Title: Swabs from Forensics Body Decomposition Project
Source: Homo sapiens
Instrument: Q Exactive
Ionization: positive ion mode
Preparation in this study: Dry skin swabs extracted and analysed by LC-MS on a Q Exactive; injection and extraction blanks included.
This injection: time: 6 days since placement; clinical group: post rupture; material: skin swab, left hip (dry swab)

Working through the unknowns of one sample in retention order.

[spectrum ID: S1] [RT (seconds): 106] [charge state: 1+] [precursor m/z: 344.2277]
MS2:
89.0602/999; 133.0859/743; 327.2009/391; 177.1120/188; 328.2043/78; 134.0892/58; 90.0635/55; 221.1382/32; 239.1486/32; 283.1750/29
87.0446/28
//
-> [M+NH4]+ of C14H30O8, probably heptaethylene glycol, OCCOCCOCCOCCOCCOCCOCCO. Likely class: Organooxygen compounds. Estimated probability 0.82.
Structure candidates for C14H30O8 [M+NH4]+, most likely first: heptaethylene glycol, OCCOCCOCCOCCOCCOCCOCCO: 0.82 | not listed: 0.18
Annotated peaks: 327.2009 = C14H31O8+ (loss of NH3) | 89.0602 = C4H9O2+ from *CCOCCO

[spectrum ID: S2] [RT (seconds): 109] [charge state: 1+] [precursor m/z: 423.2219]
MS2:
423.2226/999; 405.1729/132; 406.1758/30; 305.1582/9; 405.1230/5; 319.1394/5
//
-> Best ion formula, uncertain: C17H36NaO10+. Another ion of the same compound would help confirm this.

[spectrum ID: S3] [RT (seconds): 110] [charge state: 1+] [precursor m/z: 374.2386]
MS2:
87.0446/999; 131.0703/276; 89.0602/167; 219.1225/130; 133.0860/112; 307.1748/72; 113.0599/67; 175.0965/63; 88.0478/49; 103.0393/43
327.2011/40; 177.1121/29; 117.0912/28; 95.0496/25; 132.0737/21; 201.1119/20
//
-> Best ion formula, uncertain: C15H36NO9+. Estimated probability 0.66.
Structure candidates for C15H32O9 [M+NH4]+, most likely first: COC(O)COCCOCCOCCOCCOCCOCCO: 0.41 | not listed: 0.59
Annotated peaks: 327.2011 = C14H31O8+ (loss of CH5NO) | 307.1748 = C14H27O7+ (loss of CH9NO2) | 175.0965 = C8H15O4+ (loss of C7H21NO5) | 131.0703 = C6H11O3+ | 113.0599 = C6H9O2+ | 103.0393 = C4H7O3+ | 89.0602 = C4H9O2+ | 87.0446 = C4H7O2+

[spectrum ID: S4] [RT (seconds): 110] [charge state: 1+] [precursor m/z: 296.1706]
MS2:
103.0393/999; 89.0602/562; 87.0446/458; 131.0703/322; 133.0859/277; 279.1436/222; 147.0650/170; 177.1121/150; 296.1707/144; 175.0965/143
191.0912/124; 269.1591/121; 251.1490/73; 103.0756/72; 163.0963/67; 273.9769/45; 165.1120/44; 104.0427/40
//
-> Tentatively 1,4,7,10,13,16-hexaoxacyclooctadecan-2-one, O=C1COCCOCCOCCOCCOCCO1 (C12H22O7, [M+NH4]+). Estimated probability 0.65.
Structure candidates for C12H22O7 [M+NH4]+, most likely first: 1,4,7,10,13,16-hexaoxacyclooctadecan-2-one, O=C1COCCOCCOCCOCCOCCO1: 0.65 | not listed: 0.35
Annotated peaks: 296.1707 = C12H26NO7+ precursor | 279.1436 = C12H23O7+ (loss of NH3) | 269.1591 = C11H25O7+ (loss of HCN) | 251.1490 = C11H23O6+ (loss of CH3NO) | 191.0912 = C8H15O5+ (loss of C4H11NO2) | 175.0965 = C8H15O4+ (loss of C4H11NO3) | 165.1120 = C7H17O4+ (loss of C5H9NO3) | 163.0963 = C7H15O4+ (loss of C5H11NO3) | 147.0650 = C6H11O4+ (loss of C6H15NO3) | 131.0703 = C6H11O3+ (loss of C6H15NO4) | 103.0756 = C5H11O2+ (loss of C7H15NO5) | 103.0393 = C4H7O3+ (loss of C8H19NO4) | 89.0602 = C4H9O2+ | 87.0446 = C4H7O2+

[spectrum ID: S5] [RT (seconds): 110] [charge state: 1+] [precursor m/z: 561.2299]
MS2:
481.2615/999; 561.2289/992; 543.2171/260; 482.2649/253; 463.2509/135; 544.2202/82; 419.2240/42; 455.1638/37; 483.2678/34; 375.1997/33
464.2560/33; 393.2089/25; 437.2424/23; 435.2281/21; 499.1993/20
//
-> Likely formula C20H43O14P ([M+Na]+, ion C20H43NaO14P+). Estimated probability 0.81.
Structure candidates for C20H43O14P [M+Na]+, most likely first: O=P(O)(O)OCCOCCOCCOCCOCCOCCOCCOCCOCCOCCO (in silico): 0.16 | not listed: 0.84
Annotated peaks: 561.2289 = C20H43NaO14P+ precursor | 543.2171 = C20H41NaO13P+ (loss of H2O) | 481.2615 = C20H42NaO11+ (loss of HPO3) | 463.2509 = C20H40NaO10+ (loss of H3PO4) | 419.2240 = C18H36NaO9+ (loss of C2H7O5P)

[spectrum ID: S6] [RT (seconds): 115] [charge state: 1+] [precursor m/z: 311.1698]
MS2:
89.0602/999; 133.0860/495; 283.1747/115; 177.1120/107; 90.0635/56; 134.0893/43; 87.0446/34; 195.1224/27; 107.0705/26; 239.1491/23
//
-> [M+H]+ of C13H26O8, probably O=COCCOCCOCCOCCOCCOCCO. Estimated probability 0.70.
Structure candidates for C13H26O8 [M+H]+, most likely first: O=COCCOCCOCCOCCOCCOCCO: 0.70 | not listed: 0.30
Annotated peaks: 283.1747 = C12H27O7+ (loss of CO) | 89.0602 = C4H9O2+ from *CCOCCO

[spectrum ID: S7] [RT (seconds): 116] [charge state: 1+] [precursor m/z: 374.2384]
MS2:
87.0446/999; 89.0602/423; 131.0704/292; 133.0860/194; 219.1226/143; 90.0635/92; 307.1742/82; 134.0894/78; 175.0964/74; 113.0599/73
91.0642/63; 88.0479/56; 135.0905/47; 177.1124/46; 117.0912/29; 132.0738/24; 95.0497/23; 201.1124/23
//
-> Small ions: 89.0602 C4H9O2+, 87.0446 C4H7O2+. Often a marker: 89.0602 (polyethylene glycol unit); isomers are possible.

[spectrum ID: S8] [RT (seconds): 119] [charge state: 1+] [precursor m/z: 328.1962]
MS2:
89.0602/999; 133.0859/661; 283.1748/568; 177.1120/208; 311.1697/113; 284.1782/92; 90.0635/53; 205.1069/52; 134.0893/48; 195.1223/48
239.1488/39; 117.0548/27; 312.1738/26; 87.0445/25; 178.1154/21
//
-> Tentatively O=COCCOCCOCCOCCOCCOCCO (C13H26O8, [M+NH4]+). Estimated probability 0.63.
Structure candidates for C13H26O8 [M+NH4]+, most likely first: O=COCCOCCOCCOCCOCCOCCO: 0.63 | not listed: 0.37
Annotated peaks: 311.1697 = C13H27O8+ (loss of NH3) | 283.1748 = C12H27O7+ (loss of CH3NO) | 195.1223 = C8H19O5+ (loss of C5H11NO3) | 89.0602 = C4H9O2+

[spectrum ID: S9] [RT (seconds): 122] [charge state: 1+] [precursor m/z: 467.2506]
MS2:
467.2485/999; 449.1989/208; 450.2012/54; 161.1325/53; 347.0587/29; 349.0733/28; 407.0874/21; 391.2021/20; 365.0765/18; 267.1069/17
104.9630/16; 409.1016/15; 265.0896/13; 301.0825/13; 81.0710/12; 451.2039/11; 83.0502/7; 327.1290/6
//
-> Small ions: 161.1325 C12H17+, 81.0710 C6H9+.

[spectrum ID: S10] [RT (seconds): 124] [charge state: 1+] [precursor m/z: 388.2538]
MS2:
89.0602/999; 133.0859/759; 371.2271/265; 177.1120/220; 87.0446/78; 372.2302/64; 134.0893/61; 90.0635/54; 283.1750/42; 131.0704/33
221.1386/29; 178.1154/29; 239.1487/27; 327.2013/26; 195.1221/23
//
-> [M+NH4]+ of C16H34O9, probably Octaethylene glycol, OCCOCCOCCOCCOCCOCCOCCOCCO. Likely class: Organooxygen compounds. Estimated probability 0.90.
Structure candidates for C16H34O9 [M+NH4]+, most likely first: Octaethylene glycol, OCCOCCOCCOCCOCCOCCOCCOCCO: 0.90 | not listed: 0.10
Annotated peaks: 371.2271 = C16H35O9+ (loss of NH3) | 283.1750 = C12H27O7+ from *OCCOCCOCCOCCOCCOCCO | 89.0602 = C4H9O2+ from *CCOCCO | 87.0446 = C4H7O2+

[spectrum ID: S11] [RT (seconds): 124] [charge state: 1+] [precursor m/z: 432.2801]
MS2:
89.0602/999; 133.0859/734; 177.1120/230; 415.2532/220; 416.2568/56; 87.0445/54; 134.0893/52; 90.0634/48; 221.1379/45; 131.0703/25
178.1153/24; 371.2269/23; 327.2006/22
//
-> [M+NH4]+ of C18H38O10, probably Nonaethylene glycol, OCCOCCOCCOCCOCCOCCOCCOCCOCCO. Estimated probability 0.88.
Structure candidates for C18H38O10 [M+NH4]+, most likely first: Nonaethylene glycol, OCCOCCOCCOCCOCCOCCOCCOCCOCCO: 0.88 | not listed: 0.12
Annotated peaks: 415.2532 = C18H39O10+ (loss of NH3) | 221.1379 = C10H21O5+ from *CCOCCOCCOCCOCCO | 89.0602 = C4H9O2+ from *CCOCCO | 87.0445 = C4H7O2+

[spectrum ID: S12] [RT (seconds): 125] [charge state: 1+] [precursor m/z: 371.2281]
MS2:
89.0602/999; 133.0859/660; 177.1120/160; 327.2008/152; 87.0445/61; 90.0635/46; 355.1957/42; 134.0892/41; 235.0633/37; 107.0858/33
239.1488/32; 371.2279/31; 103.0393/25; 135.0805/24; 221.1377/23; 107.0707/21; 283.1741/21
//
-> [M+H]+ of C16H34O9, probably Octaethylene glycol, OCCOCCOCCOCCOCCOCCOCCOCCO. Estimated probability 0.76.
Structure candidates for C16H34O9 [M+H]+, most likely first: Octaethylene glycol, OCCOCCOCCOCCOCCOCCOCCOCCO: 0.76 | not listed: 0.24
Annotated peaks: 371.2279 = C16H35O9+ precursor | 355.1957 = C15H31O9+ (loss of CH4) | 327.2008 = C14H31O8+ (loss of C2H4O) | 89.0602 = C4H9O2+ from *CCOCCO | 87.0445 = C4H7O2+

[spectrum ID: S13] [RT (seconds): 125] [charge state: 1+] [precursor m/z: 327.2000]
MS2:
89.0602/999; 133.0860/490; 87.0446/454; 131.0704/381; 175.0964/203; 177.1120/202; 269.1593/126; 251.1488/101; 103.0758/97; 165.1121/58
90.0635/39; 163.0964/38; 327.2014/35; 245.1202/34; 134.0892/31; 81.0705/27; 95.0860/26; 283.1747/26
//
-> Best ion formula, uncertain: C14H31O8+. Likely class: Organooxygen compounds. Estimated probability 0.90.
Annotated peaks: 327.2014 = C14H31O8+ precursor | 269.1593 = C11H25O7+ (loss of C3H6O) | 251.1488 = C11H23O6+ (loss of C3H8O2) | 175.0964 = C8H15O4+ (loss of C6H16O4) | 165.1121 = C7H17O4+ (loss of C7H14O4) | 131.0704 = C6H11O3+ (loss of C8H20O5) | 103.0758 = C5H11O2+ | 89.0602 = C4H9O2+ | 87.0446 = C4H7O2+

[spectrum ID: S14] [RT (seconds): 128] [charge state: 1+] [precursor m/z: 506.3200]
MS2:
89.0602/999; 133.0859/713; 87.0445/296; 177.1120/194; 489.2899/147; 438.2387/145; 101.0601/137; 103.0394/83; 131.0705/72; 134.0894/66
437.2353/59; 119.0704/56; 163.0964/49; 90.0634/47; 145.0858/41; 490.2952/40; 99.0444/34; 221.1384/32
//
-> Likely formula C21H44O12 ([M+NH4]+, ion C21H48NO12+). A better scan would help confirm this. Estimated probability 0.78.
Annotated peaks: 489.2899 = C21H45O12+ (loss of NH3) | 163.0964 = C7H15O4+ | 145.0858 = C7H13O3+ | 131.0705 = C6H11O3+ | 119.0704 = C5H11O3+ | 103.0394 = C4H7O3+ | 101.0601 = C5H9O2+ | 89.0602 = C4H9O2+ | 87.0445 = C4H7O2+

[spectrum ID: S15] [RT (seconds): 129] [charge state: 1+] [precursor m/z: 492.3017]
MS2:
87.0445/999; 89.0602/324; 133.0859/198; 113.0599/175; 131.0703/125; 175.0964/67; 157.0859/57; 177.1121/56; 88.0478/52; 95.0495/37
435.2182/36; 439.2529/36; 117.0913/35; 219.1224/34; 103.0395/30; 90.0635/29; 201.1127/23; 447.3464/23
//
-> [M+NH4]+ of C20H42O12; a weak lead is OCCOCCOCCOCCOCCOOCCOCCOCCOCCOCCO or something close to it. Estimated probability 0.52.
Structure candidates for C20H42O12 [M+NH4]+, most likely first: OCCOCCOCCOCCOCCOOCCOCCOCCOCCOCCO: 0.20 | not listed: 0.80
Annotated peaks: 175.0964 = C8H15O4+ | 157.0859 = C8H13O3+ | 131.0703 = C6H11O3+ | 113.0599 = C6H9O2+ | 89.0602 = C4H9O2+ | 87.0445 = C4H7O2+

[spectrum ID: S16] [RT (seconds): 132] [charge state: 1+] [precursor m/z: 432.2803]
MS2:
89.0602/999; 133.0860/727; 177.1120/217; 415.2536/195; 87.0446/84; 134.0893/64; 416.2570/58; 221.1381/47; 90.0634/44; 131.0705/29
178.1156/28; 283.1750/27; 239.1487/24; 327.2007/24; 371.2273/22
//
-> [M+NH4]+ of C18H38O10, probably Nonaethylene glycol, OCCOCCOCCOCCOCCOCCOCCOCCOCCO. Likely class: Organooxygen compounds. Estimated probability 0.88.
Structure candidates for C18H38O10 [M+NH4]+, most likely first: Nonaethylene glycol, OCCOCCOCCOCCOCCOCCOCCOCCOCCO: 0.88 | not listed: 0.12
Annotated peaks: 415.2536 = C18H39O10+ (loss of NH3) | 221.1381 = C10H21O5+ from *CCOCCOCCOCCOCCO | 89.0602 = C4H9O2+ from *CCOCCO | 87.0446 = C4H7O2+

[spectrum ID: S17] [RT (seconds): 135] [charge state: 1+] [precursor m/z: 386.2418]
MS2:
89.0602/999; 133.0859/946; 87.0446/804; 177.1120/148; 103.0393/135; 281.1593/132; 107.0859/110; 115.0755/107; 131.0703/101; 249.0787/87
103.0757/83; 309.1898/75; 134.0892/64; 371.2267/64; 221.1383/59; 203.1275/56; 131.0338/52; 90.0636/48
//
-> Best ion formula, uncertain: C16H36NO9+. A better scan would help confirm this. Estimated probability 0.53.
Annotated peaks: 309.1898 = C14H29O7+ (loss of C2H7NO2) | 281.1593 = C12H25O7+ (loss of C4H11NO2) | 221.1383 = C10H21O5+ (loss of C6H15NO4) | 203.1275 = C10H19O4+ (loss of C6H17NO5) | 131.0703 = C6H11O3+ | 131.0338 = C5H7O4+ | 115.0755 = C6H11O2+ | 107.0859 = C8H11+ | 103.0757 = C5H11O2+ | 103.0393 = C4H7O3+ | 89.0602 = C4H9O2+ | 87.0446 = C4H7O2+

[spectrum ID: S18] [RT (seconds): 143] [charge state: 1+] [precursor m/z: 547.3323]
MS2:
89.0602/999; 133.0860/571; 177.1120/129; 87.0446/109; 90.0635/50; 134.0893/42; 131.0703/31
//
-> [M+H]+ of C24H50O13, probably dodecaethylene glycol, OCCOCCOCCOCCOCCOCCOCCOCCOCCOCCOCCOCCO. Likely class: Organooxygen compounds. Estimated probability 0.84.
Structure candidates for C24H50O13 [M+H]+, most likely first: dodecaethylene glycol, OCCOCCOCCOCCOCCOCCOCCOCCOCCOCCOCCOCCO: 0.84 | not listed: 0.16
Annotated peaks: 89.0602 = C4H9O2+ from *CCOCCO | 87.0446 = C4H7O2+

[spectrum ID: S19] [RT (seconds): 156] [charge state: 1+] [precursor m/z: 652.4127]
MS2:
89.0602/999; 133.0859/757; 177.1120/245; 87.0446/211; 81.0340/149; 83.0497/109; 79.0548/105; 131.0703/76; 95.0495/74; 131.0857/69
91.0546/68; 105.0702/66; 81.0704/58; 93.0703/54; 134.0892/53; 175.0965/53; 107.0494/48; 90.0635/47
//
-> [M+NH4]+ of C28H58O15, probably HO-PEG14-OH, OCCOCCOCCOCCOCCOCCOCCOCCOCCOCCOCCOCCOCCOCCO. Estimated probability 0.80.
Structure candidates for C28H58O15 [M+NH4]+, most likely first: HO-PEG14-OH, OCCOCCOCCOCCOCCOCCOCCOCCOCCOCCOCCOCCOCCOCCO: 0.80 | not listed: 0.20
Annotated peaks: 175.0965 = C8H15O4+ | 131.0857 = C10H11+ | 131.0703 = C6H11O3+ | 107.0494 = C7H7O+ | 105.0702 = C8H9+ | 95.0495 = C6H7O+ | 93.0703 = C7H9+ | 91.0546 = C7H7+ | 89.0602 = C4H9O2+ from *CCOCCO | 87.0446 = C4H7O2+ | 83.0497 = C5H7O+ | 81.0704 = C6H9+ | 81.0340 = C5H5O+ | 79.0548 = C6H7+

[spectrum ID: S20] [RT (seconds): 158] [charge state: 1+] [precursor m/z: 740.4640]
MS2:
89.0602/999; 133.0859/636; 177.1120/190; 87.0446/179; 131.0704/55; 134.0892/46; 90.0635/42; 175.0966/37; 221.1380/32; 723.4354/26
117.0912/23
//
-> [M+NH4]+ of C32H66O17, probably HO-PEG16-OH, OCCOCCOCCOCCOCCOCCOCCOCCOCCOCCOCCOCCOCCOCCOCCOCCO. Estimated probability 0.83.
Structure candidates for C32H66O17 [M+NH4]+, most likely first: HO-PEG16-OH, OCCOCCOCCOCCOCCOCCOCCOCCOCCOCCOCCOCCOCCOCCOCCOCCO: 0.83 | not listed: 0.17
Annotated peaks: 131.0704 = C6H11O3+ | 89.0602 = C4H9O2+ from *CCOCCO | 87.0446 = C4H7O2+

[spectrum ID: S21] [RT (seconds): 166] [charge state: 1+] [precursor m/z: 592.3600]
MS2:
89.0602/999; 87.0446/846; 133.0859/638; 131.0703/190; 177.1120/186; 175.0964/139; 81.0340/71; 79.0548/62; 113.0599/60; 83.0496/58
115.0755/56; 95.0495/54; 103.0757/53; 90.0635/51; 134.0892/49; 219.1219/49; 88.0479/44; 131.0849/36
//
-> Small ions: 89.0602 C4H9O2+, 87.0446 C4H7O2+, 79.0548 C6H7+. Often a marker: 89.0602 (polyethylene glycol unit); isomers are possible. Tentative formulas, best first: C29H55NO9P+, score 0.21.

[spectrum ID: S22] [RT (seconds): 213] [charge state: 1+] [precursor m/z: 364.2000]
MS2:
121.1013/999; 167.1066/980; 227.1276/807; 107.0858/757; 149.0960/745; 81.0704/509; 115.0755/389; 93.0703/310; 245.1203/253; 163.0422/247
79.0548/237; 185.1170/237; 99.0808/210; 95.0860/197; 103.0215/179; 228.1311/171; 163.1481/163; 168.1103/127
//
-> Small ions: 121.1013 C9H13+, 107.0858 C8H11+, 95.0860 C7H11+, 93.0703 C7H9+, 81.0704 C6H9+, 79.0548 C6H7+.

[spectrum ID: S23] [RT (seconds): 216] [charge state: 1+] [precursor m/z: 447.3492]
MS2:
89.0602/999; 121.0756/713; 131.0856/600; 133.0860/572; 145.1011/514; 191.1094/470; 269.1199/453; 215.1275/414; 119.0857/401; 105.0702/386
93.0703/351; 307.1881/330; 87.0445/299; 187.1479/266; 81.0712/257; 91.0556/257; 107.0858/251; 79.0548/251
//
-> Small ions: 145.1011 C11H13+, 131.0856 C10H11+, 119.0857 C9H11+, 107.0858 C8H11+, 105.0702 C8H9+, 93.0703 C7H9+, 91.0556 C7H7+, 89.0602 C4H9O2+, 87.0445 C4H7O2+, 81.0712 C6H9+, 79.0548 C6H7+. Often a marker: 91.0556 (benzyl or tropylium), 89.0602 (polyethylene glycol unit); isomers are possible.

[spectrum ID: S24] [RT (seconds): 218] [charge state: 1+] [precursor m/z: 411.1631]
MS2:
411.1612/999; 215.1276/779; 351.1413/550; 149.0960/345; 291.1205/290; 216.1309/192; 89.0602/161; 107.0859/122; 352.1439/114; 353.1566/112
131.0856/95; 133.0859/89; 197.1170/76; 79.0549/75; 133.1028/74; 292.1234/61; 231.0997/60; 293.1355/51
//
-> Best ion formula, uncertain: C18H28NaO9+. Estimated probability 0.59.
Annotated peaks: 411.1612 = C18H28NaO9+ precursor | 353.1566 = C16H26NaO7+ (loss of C2H2O2) | 351.1413 = C16H24NaO7+ (loss of C2H4O2) | 293.1355 = C14H22NaO5+ (loss of C4H6O4) | 291.1205 = C14H20NaO5+ (loss of C4H8O4) | 231.0997 = C12H16NaO3+ (loss of C6H12O6) | 197.1170 = C11H17O3+ | 149.0960 = C10H13O+ | 131.0856 = C10H11+ | 107.0859 = C8H11+ | 89.0602 = C4H9O2+ | 79.0549 = C6H7+

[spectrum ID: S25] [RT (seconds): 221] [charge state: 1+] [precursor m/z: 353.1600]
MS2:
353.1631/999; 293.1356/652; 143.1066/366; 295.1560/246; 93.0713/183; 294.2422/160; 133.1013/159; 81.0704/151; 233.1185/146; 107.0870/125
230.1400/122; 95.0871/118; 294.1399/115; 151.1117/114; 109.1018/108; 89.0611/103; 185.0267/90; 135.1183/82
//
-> Small ions: 135.1183 C10H15+, 109.1018 C8H13+, 107.0870 C8H11+, 95.0871 C7H11+, 93.0713 C7H9+, 89.0611 C4H9O2+, 81.0704 C6H9+. Often a marker: 89.0611 (polyethylene glycol unit); isomers are possible.
